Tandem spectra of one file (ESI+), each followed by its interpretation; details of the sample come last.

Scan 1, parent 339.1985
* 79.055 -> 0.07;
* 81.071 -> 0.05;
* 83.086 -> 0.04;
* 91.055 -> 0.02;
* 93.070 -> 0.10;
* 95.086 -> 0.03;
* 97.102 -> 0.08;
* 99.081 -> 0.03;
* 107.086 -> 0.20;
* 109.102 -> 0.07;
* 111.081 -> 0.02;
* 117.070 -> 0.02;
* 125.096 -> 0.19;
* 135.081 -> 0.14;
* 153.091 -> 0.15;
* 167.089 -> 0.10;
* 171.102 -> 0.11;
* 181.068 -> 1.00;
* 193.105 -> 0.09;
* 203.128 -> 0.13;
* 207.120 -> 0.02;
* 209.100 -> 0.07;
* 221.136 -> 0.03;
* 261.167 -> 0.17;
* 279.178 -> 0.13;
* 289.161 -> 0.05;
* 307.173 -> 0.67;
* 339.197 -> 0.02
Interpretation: Formula candidates: C19H31O3S+ (score 0.25, explains 92%). Losses from the precursor: CH4O to 307.173, C2H4O2 to 279.178. Fragments with one fitting formula: 135.081 C9H11O+, 125.096 C8H13O+, 107.086 C8H11+, 97.102 C7H13+, 93.070 C7H9+. RT 10.2 min.

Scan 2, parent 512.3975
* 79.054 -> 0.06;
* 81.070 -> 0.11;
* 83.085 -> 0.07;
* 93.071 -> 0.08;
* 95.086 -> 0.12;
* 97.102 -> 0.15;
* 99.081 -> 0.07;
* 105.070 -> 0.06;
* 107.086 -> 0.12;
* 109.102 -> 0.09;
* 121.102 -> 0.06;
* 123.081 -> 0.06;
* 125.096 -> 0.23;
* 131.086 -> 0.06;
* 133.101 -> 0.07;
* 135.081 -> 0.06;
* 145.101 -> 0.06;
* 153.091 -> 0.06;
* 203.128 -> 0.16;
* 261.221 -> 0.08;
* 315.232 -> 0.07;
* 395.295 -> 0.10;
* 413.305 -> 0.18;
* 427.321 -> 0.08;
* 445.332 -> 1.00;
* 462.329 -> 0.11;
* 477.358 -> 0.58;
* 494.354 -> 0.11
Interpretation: Formula candidates: C29H54NO6+ (score 0.38, explains 88%). Fragments with one fitting formula: 125.096 C8H13O+, 107.086 C8H11+, 97.102 C7H13+, 95.086 C7H11+, 81.070 C6H9+. RT 10.2 min.

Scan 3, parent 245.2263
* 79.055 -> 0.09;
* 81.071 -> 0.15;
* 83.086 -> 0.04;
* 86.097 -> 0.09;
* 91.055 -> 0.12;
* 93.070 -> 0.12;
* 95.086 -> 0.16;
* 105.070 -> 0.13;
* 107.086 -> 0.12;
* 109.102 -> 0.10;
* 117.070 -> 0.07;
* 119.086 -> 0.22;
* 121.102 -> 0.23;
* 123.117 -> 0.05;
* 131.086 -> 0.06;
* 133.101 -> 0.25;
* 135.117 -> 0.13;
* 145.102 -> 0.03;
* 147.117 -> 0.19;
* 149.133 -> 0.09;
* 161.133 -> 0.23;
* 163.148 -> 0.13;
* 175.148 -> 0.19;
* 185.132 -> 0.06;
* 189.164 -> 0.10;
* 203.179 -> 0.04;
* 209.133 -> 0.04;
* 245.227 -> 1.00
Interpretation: Losses from the precursor: C3H6 to 203.179, C4H8 to 189.164. Fragments with one fitting formula: 161.133 C12H17+, 147.117 C11H15+, 133.101 C10H13+, 121.102 C9H13+, 119.086 C9H11+. RT 10.2 min.

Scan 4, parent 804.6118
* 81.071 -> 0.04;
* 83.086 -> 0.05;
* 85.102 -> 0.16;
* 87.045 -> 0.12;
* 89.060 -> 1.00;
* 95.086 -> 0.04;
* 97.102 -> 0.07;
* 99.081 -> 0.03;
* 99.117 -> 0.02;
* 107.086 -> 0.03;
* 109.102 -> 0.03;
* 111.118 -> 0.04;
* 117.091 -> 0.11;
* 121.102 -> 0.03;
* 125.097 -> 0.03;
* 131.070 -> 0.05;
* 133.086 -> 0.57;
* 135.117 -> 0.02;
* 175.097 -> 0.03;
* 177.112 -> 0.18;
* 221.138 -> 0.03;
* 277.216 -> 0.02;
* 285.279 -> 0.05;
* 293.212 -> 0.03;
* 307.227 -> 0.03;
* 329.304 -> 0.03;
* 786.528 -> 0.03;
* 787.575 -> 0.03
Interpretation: Fragments with one fitting formula: 133.086 C6H13O3+, 117.091 C6H13O2+, 89.060 C4H9O2+, 87.045 C4H7O2+, 85.102 C6H13+. Commonly read as 133.086 (polyethylene glycol unit), 89.060 (polyethylene glycol unit), though other structures fit. RT 10.2 min.

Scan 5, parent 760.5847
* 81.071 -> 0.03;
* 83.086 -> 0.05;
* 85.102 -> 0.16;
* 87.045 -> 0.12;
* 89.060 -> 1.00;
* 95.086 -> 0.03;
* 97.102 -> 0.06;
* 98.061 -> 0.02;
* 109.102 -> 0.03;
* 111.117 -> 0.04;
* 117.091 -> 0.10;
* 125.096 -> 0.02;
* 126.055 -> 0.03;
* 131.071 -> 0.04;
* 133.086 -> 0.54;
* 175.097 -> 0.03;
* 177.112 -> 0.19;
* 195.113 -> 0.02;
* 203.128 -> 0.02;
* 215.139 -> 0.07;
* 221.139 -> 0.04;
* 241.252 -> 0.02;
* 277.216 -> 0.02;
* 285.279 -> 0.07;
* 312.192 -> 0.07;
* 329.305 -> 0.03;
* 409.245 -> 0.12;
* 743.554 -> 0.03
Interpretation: Fragments with one fitting formula: 133.086 C6H13O3+, 117.091 C6H13O2+, 89.060 C4H9O2+, 87.045 C4H7O2+, 85.102 C6H13+. Commonly read as 133.086 (polyethylene glycol unit), 89.060 (polyethylene glycol unit), though other structures fit. RT 10.2 min.

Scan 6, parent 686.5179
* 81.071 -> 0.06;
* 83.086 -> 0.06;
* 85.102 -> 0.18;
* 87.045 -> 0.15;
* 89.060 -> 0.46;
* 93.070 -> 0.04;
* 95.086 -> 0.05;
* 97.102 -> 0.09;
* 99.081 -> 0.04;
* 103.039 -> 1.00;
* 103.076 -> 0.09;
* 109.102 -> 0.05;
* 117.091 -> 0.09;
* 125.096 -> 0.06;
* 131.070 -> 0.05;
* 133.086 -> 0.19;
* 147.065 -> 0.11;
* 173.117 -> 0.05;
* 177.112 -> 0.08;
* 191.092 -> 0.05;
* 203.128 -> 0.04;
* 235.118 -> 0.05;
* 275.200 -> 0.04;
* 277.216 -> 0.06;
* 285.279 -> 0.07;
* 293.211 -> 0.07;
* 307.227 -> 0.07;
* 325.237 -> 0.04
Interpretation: Formula candidates: C38H72NO9+ (score 0.23, explains 100%). Fragments with one fitting formula: 133.086 C6H13O3+, 103.039 C4H7O3+, 89.060 C4H9O2+, 87.045 C4H7O2+, 85.102 C6H13+. Commonly read as 133.086 (polyethylene glycol unit), 89.060 (polyethylene glycol unit), though other structures fit. RT 10.2 min.

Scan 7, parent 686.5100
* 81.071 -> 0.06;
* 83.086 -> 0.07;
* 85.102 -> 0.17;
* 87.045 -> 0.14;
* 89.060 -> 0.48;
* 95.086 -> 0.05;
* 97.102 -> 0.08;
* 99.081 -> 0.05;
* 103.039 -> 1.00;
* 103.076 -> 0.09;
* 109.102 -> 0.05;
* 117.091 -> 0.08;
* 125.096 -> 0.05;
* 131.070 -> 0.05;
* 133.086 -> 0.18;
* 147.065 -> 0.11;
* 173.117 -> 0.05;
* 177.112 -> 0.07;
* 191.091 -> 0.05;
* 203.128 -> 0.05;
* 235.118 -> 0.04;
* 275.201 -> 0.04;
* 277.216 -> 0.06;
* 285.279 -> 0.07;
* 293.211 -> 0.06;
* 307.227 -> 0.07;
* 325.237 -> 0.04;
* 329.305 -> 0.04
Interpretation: Fragments with one fitting formula: 133.086 C6H13O3+, 103.039 C4H7O3+, 89.060 C4H9O2+, 87.045 C4H7O2+, 85.102 C6H13+. Commonly read as 133.086 (polyethylene glycol unit), 89.060 (polyethylene glycol unit), though other structures fit. RT 10.2 min.

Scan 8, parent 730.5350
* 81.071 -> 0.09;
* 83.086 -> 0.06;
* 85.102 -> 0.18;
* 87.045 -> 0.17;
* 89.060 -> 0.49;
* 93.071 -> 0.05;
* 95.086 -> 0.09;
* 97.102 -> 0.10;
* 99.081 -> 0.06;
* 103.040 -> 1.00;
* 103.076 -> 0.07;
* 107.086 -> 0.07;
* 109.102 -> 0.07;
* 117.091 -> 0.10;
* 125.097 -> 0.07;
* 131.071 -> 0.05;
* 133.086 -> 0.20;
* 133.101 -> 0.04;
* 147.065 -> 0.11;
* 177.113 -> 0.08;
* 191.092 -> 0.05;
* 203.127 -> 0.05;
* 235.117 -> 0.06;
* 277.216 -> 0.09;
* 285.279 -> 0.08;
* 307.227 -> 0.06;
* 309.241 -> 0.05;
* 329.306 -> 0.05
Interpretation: C36H76NO13+; most likely C36H72O13 as [M+NH4]+. No structure assigned. This scan alone may not settle the call. Confidence 0.74. RT 10.2 min.
Chance of each structure for C36H72O13 [M+NH4]+: CCCCCCCCCCCCCCOCCOCCOCCOCCOCCOCCOCCOCCOCCOCCOCC(=O)O 28%; none of these 72%

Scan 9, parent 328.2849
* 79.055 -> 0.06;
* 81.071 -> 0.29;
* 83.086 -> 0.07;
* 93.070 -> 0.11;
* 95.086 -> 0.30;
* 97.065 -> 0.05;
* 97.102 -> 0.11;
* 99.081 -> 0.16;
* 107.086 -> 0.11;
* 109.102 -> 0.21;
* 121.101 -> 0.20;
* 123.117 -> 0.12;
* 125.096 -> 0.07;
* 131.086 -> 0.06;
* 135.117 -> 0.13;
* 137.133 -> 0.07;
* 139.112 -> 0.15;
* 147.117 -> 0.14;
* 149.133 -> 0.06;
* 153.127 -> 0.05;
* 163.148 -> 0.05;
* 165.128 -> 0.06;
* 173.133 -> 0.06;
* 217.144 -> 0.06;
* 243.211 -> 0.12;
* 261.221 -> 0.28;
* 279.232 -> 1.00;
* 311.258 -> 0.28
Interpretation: C19H38NO3+; most likely C19H34O3 as [M+NH4]+. No structure assigned. Confidence 0.91. RT 10.2 min.

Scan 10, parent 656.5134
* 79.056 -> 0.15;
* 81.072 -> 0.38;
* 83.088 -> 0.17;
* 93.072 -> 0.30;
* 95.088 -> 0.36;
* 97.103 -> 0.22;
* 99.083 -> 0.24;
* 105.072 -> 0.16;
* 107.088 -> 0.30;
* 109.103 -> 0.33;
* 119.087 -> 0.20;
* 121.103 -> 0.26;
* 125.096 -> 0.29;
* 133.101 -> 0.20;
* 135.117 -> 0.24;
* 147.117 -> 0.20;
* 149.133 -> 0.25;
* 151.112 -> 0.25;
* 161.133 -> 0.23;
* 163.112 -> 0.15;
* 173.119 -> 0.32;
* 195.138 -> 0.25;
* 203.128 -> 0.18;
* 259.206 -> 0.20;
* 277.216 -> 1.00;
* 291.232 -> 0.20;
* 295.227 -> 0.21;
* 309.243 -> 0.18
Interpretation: Best ion formula, uncertain: C37H70NO8+. This scan alone may not settle the call. Confidence 0.56. RT 10.2 min.

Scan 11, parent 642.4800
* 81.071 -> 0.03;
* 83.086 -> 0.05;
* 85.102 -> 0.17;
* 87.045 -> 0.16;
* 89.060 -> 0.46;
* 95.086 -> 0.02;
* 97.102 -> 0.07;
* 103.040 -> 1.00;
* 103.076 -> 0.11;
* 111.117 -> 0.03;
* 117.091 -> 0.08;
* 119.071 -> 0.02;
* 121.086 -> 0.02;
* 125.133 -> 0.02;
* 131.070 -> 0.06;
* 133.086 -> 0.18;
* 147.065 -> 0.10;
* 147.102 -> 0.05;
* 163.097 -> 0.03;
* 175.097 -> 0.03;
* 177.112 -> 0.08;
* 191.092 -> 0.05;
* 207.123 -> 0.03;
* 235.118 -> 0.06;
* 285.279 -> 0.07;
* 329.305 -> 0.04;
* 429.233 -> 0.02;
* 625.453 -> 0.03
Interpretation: [M+NH4]+ of C32H64O11; a weak lead is CCCCCCCCCCCCCCOCCOCCOCCOCCOCCOCCOCCOCCOCC(=O)O or something close to it. Class: Carboxylic acids and derivatives. Confidence 0.60. RT 10.2 min.
Chance of each structure for C32H64O11 [M+NH4]+: CCCCCCCCCCCCCCOCCOCCOCCOCCOCCOCCOCCOCCOCC(=O)O 60%; none of these 40%

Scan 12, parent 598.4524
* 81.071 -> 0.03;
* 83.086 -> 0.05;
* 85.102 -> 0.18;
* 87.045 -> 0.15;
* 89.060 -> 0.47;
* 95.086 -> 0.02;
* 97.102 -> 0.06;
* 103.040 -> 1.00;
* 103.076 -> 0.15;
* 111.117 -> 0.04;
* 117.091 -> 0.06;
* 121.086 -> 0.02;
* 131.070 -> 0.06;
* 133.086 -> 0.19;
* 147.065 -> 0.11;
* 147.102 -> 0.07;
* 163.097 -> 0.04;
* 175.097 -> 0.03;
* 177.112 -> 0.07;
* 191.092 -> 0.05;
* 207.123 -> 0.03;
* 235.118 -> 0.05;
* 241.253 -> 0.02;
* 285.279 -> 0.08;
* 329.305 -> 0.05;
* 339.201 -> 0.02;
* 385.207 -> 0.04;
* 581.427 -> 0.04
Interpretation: [M+NH4]+ of C30H60O10; a weak lead is CCCCCCCCCCCCCCOCCOCCOCCOCCOCCOCCOCCOCC(=O)O or something close to it. Confidence 0.61. RT 10.3 min.
Chance of each structure for C30H60O10 [M+NH4]+: CCCCCCCCCCCCCCOCCOCCOCCOCCOCCOCCOCCOCC(=O)O 61%; none of these 39%

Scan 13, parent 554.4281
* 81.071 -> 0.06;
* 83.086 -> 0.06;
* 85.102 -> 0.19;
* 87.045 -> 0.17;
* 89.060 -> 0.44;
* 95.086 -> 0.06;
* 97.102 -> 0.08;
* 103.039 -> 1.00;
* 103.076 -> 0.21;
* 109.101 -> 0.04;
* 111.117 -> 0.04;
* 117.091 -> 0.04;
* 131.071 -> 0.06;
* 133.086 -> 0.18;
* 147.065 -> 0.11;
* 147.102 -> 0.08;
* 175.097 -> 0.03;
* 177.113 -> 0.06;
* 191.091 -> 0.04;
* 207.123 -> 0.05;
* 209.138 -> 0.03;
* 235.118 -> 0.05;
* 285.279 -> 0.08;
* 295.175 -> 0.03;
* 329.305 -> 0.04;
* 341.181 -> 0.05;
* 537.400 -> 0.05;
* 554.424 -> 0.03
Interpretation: [M+NH4]+ of C28H56O9; probably CCCCCCCCCCCCCCOCCOCCOCCOCCOCCOCCOCC(=O)O or a near isomer. Class: Carboxylic acids and derivatives. Confidence 0.72. RT 10.3 min.
Chance of each structure for C28H56O9 [M+NH4]+: CCCCCCCCCCCCCCOCCOCCOCCOCCOCCOCCOCC(=O)O 72%; none of these 28%

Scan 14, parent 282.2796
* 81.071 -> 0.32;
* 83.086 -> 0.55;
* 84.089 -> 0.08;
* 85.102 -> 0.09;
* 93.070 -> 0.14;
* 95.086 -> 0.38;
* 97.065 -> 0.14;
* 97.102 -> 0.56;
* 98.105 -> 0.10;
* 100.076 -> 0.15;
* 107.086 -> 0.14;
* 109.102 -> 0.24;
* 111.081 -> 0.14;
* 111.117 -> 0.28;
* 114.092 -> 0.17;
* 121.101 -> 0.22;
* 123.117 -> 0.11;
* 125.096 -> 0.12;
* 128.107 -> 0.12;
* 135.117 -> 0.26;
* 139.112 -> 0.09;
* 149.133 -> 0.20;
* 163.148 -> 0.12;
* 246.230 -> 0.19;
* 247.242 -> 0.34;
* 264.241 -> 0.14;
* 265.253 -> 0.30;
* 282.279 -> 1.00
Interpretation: Tentatively the lipid FA 18:1 amide (C18H35NO, [M+H]+). Confidence 0.51. RT 10.3 min.

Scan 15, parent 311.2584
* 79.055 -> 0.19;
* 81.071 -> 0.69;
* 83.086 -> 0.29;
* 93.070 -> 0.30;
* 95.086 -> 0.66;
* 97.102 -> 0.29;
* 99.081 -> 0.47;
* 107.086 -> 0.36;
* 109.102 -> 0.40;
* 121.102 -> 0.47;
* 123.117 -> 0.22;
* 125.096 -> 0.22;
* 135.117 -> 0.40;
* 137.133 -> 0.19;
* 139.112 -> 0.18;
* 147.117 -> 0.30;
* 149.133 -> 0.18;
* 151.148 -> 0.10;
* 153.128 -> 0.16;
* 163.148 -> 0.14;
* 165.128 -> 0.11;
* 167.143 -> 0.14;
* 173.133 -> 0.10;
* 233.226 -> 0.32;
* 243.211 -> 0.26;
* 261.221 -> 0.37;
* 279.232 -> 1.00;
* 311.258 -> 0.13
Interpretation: Tentatively the lipid FA 18:2;O methyl ester (C19H34O3, [M+H]+). Confidence 0.53. RT 10.3 min.

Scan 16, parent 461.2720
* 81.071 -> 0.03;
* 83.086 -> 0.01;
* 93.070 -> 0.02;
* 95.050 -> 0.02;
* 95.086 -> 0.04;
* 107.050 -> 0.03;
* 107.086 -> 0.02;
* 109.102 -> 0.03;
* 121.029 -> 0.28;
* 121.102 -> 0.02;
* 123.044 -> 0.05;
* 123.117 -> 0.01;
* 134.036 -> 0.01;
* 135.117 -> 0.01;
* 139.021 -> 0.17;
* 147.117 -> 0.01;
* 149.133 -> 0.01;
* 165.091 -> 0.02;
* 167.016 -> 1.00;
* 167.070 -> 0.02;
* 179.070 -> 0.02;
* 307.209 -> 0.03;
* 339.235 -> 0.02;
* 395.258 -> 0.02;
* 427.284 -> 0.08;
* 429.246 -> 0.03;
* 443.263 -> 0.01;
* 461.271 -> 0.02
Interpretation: Best ion formula, uncertain: C27H41O4S+. Another ion of the same compound would help confirm this. Confidence 0.67. RT 10.3 min.

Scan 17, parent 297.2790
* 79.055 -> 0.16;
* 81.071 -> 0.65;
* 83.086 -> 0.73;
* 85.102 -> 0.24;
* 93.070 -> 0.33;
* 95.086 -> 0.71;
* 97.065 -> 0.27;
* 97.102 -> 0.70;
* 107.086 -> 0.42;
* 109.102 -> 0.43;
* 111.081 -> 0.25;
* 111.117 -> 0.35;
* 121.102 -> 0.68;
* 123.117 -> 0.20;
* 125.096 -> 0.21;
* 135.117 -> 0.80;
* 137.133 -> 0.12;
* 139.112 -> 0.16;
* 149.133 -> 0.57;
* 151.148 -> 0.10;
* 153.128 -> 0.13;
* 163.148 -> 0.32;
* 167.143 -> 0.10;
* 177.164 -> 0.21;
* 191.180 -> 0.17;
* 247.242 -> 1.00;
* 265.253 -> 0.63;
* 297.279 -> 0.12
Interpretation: C19H37O2+; most likely C19H36O2 as [M+H]+. No structure assigned. Class: Fatty Acyls. Confidence 0.84. RT 10.4 min.

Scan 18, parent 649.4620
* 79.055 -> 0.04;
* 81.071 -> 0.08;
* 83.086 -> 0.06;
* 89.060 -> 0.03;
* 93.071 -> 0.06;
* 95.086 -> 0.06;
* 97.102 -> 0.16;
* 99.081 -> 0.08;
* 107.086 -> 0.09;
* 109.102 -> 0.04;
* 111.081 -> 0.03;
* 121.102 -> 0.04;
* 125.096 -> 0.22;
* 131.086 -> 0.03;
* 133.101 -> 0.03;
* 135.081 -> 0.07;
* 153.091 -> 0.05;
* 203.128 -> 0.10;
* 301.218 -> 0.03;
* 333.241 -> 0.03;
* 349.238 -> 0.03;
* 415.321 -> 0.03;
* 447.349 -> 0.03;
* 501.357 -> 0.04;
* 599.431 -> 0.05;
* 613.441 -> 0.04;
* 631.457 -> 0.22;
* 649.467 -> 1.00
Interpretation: Best ion formula, uncertain: C36H66NaO8+. Another ion of the same compound would help confirm this. Confidence 0.70. RT 10.4 min.

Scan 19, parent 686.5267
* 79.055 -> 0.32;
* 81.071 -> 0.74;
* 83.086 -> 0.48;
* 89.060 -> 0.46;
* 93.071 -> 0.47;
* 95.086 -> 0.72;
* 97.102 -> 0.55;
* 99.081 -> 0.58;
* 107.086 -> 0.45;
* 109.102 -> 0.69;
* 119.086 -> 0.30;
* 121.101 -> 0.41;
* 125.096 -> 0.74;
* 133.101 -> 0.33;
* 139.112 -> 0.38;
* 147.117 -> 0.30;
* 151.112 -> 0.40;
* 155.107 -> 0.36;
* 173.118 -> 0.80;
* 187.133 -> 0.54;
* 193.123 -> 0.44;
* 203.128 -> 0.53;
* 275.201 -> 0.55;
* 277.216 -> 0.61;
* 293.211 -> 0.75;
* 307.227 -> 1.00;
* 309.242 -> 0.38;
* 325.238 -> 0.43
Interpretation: Formula candidates: C42H73NO4P+ (score 0.17, explains 100%). Fragments with one fitting formula: 173.118 C9H17O3+, 125.096 C8H13O+, 109.102 C8H13+, 95.086 C7H11+, 81.071 C6H9+. RT 10.4 min.

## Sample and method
Organism: Mus musculus
Acquired on: Q Exactive
Study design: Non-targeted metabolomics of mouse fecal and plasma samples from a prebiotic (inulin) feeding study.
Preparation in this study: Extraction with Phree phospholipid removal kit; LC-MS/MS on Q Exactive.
Sample metadata: treatment: inulin prebiotic; material: feces; extract: Phree phospholipid removal kit
Dataset: Plasma and Fecal Samples
